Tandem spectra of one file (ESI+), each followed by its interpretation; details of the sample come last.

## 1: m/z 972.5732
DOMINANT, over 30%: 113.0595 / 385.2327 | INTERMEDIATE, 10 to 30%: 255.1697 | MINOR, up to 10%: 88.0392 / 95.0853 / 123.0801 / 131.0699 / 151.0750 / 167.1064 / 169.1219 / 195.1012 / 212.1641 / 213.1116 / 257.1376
By mass alone: 113.0595 C6H9O2+, 88.0392 C3H6NO2+. Retention 5.9 min.

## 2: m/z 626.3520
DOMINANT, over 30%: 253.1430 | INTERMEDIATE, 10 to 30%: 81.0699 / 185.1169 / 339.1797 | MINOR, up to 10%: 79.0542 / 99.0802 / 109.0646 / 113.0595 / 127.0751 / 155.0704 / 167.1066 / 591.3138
By mass alone: 127.0751 C7H11O2+, 99.0802 C6H11O+, 81.0699 C6H9+. Formula candidates: C32H52NO11+ (100% of fragment height). Top candidate: [M+NH4]+ of C32H48O11. Retention 6.0 min.

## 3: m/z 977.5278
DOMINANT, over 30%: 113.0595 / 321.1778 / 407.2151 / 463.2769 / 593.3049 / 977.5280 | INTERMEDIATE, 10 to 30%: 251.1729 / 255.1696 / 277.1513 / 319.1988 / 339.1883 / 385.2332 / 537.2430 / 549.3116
By mass alone: 113.0595 C6H9O2+. Retention 6.0 min.

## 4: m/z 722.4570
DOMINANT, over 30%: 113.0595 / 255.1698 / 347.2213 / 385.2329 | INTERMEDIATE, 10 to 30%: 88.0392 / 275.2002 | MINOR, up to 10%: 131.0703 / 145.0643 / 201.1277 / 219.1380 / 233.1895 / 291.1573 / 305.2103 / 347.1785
By mass alone: 113.0595 C6H9O2+, 88.0392 C3H6NO2+. Retention 6.0 min.

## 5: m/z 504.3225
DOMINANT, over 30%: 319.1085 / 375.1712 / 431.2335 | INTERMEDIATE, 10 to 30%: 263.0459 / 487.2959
Precursor loses NH3 to 487.2959. Ion formula probably C29H44NO6+. The selected precursor is its M+2 isotope peak. Retention 6.0 min.

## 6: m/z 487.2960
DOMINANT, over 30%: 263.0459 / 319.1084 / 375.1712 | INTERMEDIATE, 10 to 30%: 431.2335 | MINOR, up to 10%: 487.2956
Precursor loses C4H8 to 431.2335. Tentatively CC(C)(C)c1cc2c(c(C(C)(C)C)c1)OP(=O)(O)Oc1c(cc(C(C)(C)C)cc1C(C)(C)C)C2 (C29H43O4P, [M+H]+). Class: Organic phosphoric acids and derivatives. Estimated probability 0.54. Retention 6.0 min.
Chance of each structure for C29H43O4P [M+H]+: CC(C)(C)c1cc2c(c(C(C)(C)C)c1)OP(=O)(O)Oc1c(cc(C(C)(C)C)cc1C(C)(C)C)C2: 54%; CC(C)(C)c1ccc2c(C(C)(C)C)c1Cc1c(C(C)(C)C)ccc(c1C(C)(C)C)OP(=O)(O)O2: 4%; COP1(=O)Oc2c(cc(C(C)(C)C)cc2C(C)(C)C)-c2cc(C(C)(C)C)cc(C(C)(C)C)c2O1: 4%; CC(C)(C)c1cc2c(c(C(C)(C)C)c1)Cc1c(cc(C(C)(C)C)cc1C(C)(C)C)OP(=O)(O)O2: 4%; something else: 34%

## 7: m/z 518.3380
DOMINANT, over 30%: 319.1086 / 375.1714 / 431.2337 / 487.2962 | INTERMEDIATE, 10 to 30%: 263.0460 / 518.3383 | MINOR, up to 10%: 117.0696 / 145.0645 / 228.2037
Precursor loses CH5N to 487.2962. Formula candidates: C30H49NO4P+ (97% of fragment height). Retention 6.0 min.

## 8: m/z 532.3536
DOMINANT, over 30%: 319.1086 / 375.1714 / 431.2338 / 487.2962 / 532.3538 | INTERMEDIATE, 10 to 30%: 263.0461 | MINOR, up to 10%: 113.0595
Precursor loses C2H7N to 487.2962. By mass alone: 113.0595 C6H9O2+. Formula candidates: C31H51NO4P+ (100% of fragment height). Retention 6.0 min.

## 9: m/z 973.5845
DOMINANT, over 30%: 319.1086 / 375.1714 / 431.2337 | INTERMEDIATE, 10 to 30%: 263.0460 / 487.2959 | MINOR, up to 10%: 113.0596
Ion formula probably C58H87O8P2+. Estimated probability 0.83. Retention 6.1 min.
Chance of each structure for C29H43O4P [2M+H]+: CC(C)(C)c1cc2c(c(C(C)(C)C)c1)OP(=O)(O)Oc1c(cc(C(C)(C)C)cc1C(C)(C)C)C2: 30%; something else: 70%

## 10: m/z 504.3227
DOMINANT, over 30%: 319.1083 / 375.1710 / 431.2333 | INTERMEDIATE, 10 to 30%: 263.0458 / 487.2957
Precursor loses NH3 to 487.2957. Tentatively CC(C)(C)c1cc2c(c(C(C)(C)C)c1)OP(=O)(O)Oc1c(cc(C(C)(C)C)cc1C(C)(C)C)C2 (C29H43O4P, [M+NH4]+). Estimated probability 0.63. Retention 6.1 min.
Chance of each structure for C29H43O4P [M+NH4]+: CC(C)(C)c1cc2c(c(C(C)(C)C)c1)OP(=O)(O)Oc1c(cc(C(C)(C)C)cc1C(C)(C)C)C2: 63%; something else: 37%

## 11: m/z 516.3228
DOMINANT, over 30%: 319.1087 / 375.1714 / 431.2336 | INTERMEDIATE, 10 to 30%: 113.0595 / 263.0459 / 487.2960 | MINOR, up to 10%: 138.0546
By mass alone: 113.0595 C6H9O2+. Formula candidates: C30H47NO4P+ (100% of fragment height). Retention 6.1 min.

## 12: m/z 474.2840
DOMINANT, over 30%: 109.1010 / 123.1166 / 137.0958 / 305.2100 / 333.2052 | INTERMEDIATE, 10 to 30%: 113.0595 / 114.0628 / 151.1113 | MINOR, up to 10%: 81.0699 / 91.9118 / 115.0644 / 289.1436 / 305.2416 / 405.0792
C27H40NO6+; most likely C27H36O6 as [M+NH4]+. No structure assigned. Estimated probability 0.89. Retention 6.2 min.

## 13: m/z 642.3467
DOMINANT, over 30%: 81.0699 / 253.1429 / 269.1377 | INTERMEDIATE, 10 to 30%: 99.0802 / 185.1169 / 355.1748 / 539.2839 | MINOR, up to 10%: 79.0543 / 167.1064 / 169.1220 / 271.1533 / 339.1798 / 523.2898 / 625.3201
By mass alone: 99.0802 C6H11O+, 81.0699 C6H9+, 79.0543 C6H7+. Formula candidates: C32H52NO12+ (100% of fragment height). Top candidate: [M+NH4]+ of C32H48O12. Retention 6.2 min.

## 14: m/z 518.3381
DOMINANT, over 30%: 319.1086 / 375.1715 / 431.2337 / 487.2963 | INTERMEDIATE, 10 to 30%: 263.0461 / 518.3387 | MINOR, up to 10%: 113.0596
Precursor loses CH5N to 487.2963. Formula candidates: C30H49NO4P+ (100% of fragment height). Retention 6.2 min.

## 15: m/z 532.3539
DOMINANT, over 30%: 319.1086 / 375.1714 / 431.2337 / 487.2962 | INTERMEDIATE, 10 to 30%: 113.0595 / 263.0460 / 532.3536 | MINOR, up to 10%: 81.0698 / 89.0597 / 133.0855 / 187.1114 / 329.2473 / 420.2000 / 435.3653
Precursor loses C2H7N to 487.2962. By mass alone: 113.0595 C6H9O2+. Formula candidates: C31H51NO4P+ (92% of fragment height). Top candidate: [M+H]+ of C31H50NO4P. Retention 6.2 min.

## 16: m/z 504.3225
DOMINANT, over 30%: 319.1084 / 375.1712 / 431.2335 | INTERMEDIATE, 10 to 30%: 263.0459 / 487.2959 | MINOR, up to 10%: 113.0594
Precursor loses NH3 to 487.2959. Tentatively CC(C)(C)c1cc2c(c(C(C)(C)C)c1)OP(=O)(O)Oc1c(cc(C(C)(C)C)cc1C(C)(C)C)C2 (C29H43O4P, [M+NH4]+). Estimated probability 0.63. Retention 6.2 min.
Chance of each structure for C29H43O4P [M+NH4]+: CC(C)(C)c1cc2c(c(C(C)(C)C)c1)OP(=O)(O)Oc1c(cc(C(C)(C)C)cc1C(C)(C)C)C2: 63%; something else: 37%

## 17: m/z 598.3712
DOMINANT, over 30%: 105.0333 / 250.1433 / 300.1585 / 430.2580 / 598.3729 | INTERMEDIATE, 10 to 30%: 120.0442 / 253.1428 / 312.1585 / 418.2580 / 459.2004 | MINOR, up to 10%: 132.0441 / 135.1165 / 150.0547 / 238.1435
Ion formula probably C35H52NO7+. Estimated probability 0.65. Retention 6.3 min.

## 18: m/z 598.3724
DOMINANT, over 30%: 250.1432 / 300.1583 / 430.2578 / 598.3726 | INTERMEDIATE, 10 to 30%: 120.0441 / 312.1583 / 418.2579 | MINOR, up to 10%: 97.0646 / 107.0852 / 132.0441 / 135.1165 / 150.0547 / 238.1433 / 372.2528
Ion formula probably C35H52NO7+. Estimated probability 0.65. Retention 6.3 min.

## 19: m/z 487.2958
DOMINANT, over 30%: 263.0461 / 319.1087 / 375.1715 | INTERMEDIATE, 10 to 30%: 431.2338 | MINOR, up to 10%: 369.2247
Precursor loses C4H8 to 431.2338. Tentatively CC(C)(C)c1cc2c(c(C(C)(C)C)c1)OP(=O)(O)Oc1c(cc(C(C)(C)C)cc1C(C)(C)C)C2 (C29H43O4P, [M+H]+). Class: Organic phosphoric acids and derivatives. Estimated probability 0.54. Retention 6.3 min.
Chance of each structure for C29H43O4P [M+H]+: CC(C)(C)c1cc2c(c(C(C)(C)C)c1)OP(=O)(O)Oc1c(cc(C(C)(C)C)cc1C(C)(C)C)C2: 54%; CC(C)(C)c1ccc2c(C(C)(C)C)c1Cc1c(C(C)(C)C)ccc(c1C(C)(C)C)OP(=O)(O)O2: 4%; COP1(=O)Oc2c(cc(C(C)(C)C)cc2C(C)(C)C)-c2cc(C(C)(C)C)cc(C(C)(C)C)c2O1: 4%; CC(C)(C)c1cc2c(c(C(C)(C)C)c1)Cc1c(cc(C(C)(C)C)cc1C(C)(C)C)OP(=O)(O)O2: 4%; something else: 34%

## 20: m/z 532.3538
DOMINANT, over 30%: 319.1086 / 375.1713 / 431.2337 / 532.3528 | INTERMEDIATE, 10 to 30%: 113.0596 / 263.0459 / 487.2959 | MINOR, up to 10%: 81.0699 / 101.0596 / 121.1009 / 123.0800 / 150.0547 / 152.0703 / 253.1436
Precursor loses C2H7N to 487.2959. By mass alone: 113.0596 C6H9O2+. Formula candidates: C31H51NO4P+ (96% of fragment height). Retention 6.3 min.

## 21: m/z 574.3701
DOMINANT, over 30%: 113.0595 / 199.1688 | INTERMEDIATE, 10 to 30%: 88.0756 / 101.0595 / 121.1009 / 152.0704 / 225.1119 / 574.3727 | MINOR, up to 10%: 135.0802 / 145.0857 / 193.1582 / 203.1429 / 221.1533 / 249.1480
Ion formula probably C33H52NO7+. This scan alone may not settle the call. Estimated probability 0.71. Retention 6.3 min.

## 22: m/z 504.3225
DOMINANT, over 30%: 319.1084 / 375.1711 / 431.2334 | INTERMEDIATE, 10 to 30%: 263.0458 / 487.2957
Precursor loses NH3 to 487.2957. Tentatively CC(C)(C)c1cc2c(c(C(C)(C)C)c1)OP(=O)(O)Oc1c(cc(C(C)(C)C)cc1C(C)(C)C)C2 (C29H43O4P, [M+NH4]+). Estimated probability 0.63. Retention 6.3 min.
Chance of each structure for C29H43O4P [M+NH4]+: CC(C)(C)c1cc2c(c(C(C)(C)C)c1)OP(=O)(O)Oc1c(cc(C(C)(C)C)cc1C(C)(C)C)C2: 63%; something else: 37%

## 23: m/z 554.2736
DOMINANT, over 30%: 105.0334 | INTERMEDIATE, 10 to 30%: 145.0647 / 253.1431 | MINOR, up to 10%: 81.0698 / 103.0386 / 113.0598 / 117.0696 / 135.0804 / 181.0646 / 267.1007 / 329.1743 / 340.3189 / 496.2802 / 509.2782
Ion formula probably C31H40NO8+. Estimated probability 0.51. Retention 6.4 min.

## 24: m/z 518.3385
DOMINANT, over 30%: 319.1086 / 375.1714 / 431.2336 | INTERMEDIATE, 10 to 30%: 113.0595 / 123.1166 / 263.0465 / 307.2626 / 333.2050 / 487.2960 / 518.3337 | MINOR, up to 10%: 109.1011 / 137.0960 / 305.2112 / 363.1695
Precursor loses CH5N to 487.2960. By mass alone: 123.1166 C9H15+, 113.0595 C6H9O2+, 109.1011 C8H13+. Formula candidates: C30H49NO4P+ (95% of fragment height). Retention 6.4 min.

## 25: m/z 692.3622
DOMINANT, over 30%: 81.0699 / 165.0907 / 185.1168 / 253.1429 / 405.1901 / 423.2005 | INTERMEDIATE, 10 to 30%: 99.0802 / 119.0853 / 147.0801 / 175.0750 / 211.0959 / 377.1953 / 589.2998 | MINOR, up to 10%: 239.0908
By mass alone: 119.0853 C9H11+, 99.0802 C6H11O+, 81.0699 C6H9+. Formula candidates: C36H54NO12+ (100% of fragment height). Top candidate: [M+NH4]+ of C36H50O12. Retention 6.4 min.

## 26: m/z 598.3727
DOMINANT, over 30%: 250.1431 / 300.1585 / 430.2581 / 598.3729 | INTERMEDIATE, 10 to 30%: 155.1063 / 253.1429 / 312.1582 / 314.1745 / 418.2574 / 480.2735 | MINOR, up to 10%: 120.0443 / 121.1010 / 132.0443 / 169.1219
Ion formula probably C35H52NO7+. Estimated probability 0.65. Retention 6.5 min.

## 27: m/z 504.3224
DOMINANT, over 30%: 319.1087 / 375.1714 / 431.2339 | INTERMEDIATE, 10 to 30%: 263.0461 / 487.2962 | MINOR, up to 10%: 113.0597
Precursor loses NH3 to 487.2962. Tentatively CC(C)(C)c1cc2c(c(C(C)(C)C)c1)OP(=O)(O)Oc1c(cc(C(C)(C)C)cc1C(C)(C)C)C2 (C29H43O4P, [M+NH4]+). Estimated probability 0.63. Retention 6.5 min.
Chance of each structure for C29H43O4P [M+NH4]+: CC(C)(C)c1cc2c(c(C(C)(C)C)c1)OP(=O)(O)Oc1c(cc(C(C)(C)C)cc1C(C)(C)C)C2: 63%; something else: 37%

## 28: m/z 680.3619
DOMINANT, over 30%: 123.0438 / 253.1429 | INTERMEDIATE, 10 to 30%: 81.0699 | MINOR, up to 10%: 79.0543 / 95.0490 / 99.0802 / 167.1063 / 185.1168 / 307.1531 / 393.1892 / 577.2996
Ion formula probably C35H54NO12+. Estimated probability 0.52. Retention 6.5 min.

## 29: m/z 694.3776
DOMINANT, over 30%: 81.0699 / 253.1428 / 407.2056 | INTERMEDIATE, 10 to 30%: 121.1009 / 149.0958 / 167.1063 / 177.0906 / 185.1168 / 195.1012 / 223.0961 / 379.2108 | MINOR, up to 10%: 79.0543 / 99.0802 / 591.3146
Tentatively C=C(C)C(=O)OCC(CC)(COC(=O)C(=C)C)COC(=O)C1CCC(C(=O)OCC(CC)(COC(=O)C(=C)C)COC(=O)C(=C)C)CC1 or a related isomer (C36H52O12, [M+NH4]+). Class: Carboxylic acids and derivatives. Estimated probability 0.50. Retention 6.5 min.
Chance of each structure for C36H52O12 [M+NH4]+: C=C(C)C(=O)OCC(CC)(COC(=O)C(=C)C)COC(=O)C1CCC(C(=O)OCC(CC)(COC(=O)C(=C)C)COC(=O)C(=C)C)CC1: 14%; something else: 86%

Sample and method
Organism: Homo sapiens
Instrument: Q Exactive
Study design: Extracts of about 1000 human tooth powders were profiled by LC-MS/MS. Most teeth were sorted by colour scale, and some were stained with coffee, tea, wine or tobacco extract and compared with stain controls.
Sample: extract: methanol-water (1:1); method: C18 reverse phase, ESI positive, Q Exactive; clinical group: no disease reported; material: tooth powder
Data set: phase2 1000 teeth
